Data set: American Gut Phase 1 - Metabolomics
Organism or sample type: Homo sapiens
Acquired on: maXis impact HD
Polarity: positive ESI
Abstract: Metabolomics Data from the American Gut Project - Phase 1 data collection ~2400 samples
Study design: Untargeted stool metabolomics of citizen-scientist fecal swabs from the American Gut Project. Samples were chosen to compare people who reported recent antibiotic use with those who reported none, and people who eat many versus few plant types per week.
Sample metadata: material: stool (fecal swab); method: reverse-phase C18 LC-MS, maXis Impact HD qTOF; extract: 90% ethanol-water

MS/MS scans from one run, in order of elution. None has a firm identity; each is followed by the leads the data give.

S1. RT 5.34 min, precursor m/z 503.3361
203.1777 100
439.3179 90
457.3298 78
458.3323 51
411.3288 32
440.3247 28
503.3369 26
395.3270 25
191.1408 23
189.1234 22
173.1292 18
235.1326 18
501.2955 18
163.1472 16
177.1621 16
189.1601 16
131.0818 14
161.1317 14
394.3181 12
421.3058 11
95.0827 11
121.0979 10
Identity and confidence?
The ion is C30H47O6+. This scan alone may not settle the call.

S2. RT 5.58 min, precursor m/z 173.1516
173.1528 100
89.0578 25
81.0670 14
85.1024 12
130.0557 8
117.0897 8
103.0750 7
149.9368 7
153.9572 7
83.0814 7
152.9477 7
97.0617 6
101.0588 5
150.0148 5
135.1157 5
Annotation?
Mass differences fit C4H8 to 117.0897.

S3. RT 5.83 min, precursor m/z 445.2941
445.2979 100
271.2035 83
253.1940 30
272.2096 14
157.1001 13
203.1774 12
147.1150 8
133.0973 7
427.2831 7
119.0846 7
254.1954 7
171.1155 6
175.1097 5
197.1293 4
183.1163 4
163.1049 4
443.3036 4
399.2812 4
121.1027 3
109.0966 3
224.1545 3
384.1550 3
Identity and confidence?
Low-mass fragments fit 157.1001 C12H13+, 119.0846 C9H11+.

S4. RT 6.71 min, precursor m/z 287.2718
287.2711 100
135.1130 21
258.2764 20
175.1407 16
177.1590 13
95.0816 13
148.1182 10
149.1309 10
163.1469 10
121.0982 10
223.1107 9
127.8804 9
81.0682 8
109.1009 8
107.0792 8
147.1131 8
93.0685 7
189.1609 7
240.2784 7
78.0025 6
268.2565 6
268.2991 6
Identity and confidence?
The ion is C21H35+. This scan alone may not settle the call.

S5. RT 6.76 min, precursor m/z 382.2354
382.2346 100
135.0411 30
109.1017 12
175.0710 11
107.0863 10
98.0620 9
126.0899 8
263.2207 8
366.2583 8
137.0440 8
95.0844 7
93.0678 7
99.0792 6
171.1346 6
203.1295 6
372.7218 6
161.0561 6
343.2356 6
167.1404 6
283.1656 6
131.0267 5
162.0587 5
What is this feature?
Tentative composition C24H32NO3+. This scan alone may not settle the call.

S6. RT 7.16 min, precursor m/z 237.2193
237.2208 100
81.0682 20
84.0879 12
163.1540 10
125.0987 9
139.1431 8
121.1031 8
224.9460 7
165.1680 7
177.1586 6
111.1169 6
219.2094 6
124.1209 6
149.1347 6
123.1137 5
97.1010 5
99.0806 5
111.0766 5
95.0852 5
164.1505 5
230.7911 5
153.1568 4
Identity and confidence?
Mass differences fit H2O to 219.2094. Low-mass fragments fit 97.1010 C7H13+, 95.0852 C7H11+.

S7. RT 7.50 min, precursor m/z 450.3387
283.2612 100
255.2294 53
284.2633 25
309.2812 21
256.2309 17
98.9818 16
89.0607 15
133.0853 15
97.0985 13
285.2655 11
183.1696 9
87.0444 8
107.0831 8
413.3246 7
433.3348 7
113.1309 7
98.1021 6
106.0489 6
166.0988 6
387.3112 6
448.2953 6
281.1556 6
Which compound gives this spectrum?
Low-mass fragments fit 106.0489 C3H8NO3+, 87.0444 C4H7O2+.

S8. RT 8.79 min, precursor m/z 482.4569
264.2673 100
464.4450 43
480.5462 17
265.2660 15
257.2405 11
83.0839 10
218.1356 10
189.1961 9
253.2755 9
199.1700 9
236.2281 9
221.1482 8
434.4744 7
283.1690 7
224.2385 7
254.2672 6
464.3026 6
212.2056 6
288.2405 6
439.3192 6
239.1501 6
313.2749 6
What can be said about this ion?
Tentative composition C30H60NO3+. This ion alone may not settle the call. (p = 0.66).
Peak formulas, by exact mass: 464.4450 C30H58NO2+ (H2O lost); 313.2749 C19H37O3+; 264.2673 C18H34N+; 199.1700 C12H23O2+
